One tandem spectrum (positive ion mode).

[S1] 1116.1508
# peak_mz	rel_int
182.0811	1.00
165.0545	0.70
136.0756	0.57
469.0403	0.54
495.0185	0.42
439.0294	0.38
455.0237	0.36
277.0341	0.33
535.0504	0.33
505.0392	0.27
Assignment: Low-mass fragments fit 136.0756 C8H10NO+. Retention time: 116 s.

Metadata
Species: Quercus suber
Instrument: Orbitrap Fusion
Material: leaf
Setting: botanical garden, adult live plants
Dataset: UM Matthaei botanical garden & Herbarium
